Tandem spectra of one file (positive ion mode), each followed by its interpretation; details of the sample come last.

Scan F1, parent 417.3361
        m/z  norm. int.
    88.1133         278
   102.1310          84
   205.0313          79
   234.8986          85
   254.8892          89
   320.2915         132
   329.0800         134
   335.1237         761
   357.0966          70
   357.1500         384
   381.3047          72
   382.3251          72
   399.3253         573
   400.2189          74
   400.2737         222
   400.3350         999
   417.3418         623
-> Precursor loses H2O to 399.3253. Ion formula probably C27H45O3+. tR 15.6 min.

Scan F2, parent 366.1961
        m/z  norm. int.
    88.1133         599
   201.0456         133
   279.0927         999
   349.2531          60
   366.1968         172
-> Small ions: 88.1133 C5H14N+. Formula candidates: C25H24N3+ (score 0.43, explains 64%). tR 15.9 min.

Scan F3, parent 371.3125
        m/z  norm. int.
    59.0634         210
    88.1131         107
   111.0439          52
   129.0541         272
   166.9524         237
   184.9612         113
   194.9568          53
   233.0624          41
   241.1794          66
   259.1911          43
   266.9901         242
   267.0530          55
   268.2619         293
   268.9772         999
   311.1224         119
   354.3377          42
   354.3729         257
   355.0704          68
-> The ion is C22H43O4+. A better scan would help confirm this. tR 16.6 min.

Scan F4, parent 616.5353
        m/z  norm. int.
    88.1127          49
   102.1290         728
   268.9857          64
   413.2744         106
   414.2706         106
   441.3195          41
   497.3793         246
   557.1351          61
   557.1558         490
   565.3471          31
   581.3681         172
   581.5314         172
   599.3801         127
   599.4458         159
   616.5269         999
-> Small ions: 102.1290 C6H16N+, 88.1127 C5H14N+. tR 16.7 min.

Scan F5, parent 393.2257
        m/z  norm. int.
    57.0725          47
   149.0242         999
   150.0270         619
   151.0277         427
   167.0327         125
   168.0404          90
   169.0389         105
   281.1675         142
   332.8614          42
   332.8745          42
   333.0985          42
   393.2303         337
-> Ion formula probably C22H33O6+. This spectrum alone may not be enough to confirm it. tR 17.9 min.

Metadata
Organism or sample type: Rattus norvegicus
Study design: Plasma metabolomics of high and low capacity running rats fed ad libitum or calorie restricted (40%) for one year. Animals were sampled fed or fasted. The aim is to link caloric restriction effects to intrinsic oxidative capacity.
Method: reversed phase LC-QTOF
Genotype: high capacity runner
Treatment: caloric restriction 40%
Feeding state: Fed
Time: 52 weeks of diet
Material: plasma
Dataset: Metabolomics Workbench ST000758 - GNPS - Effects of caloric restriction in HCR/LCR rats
Keywords: Metabolomics Workbench, ST000758, MS analysis
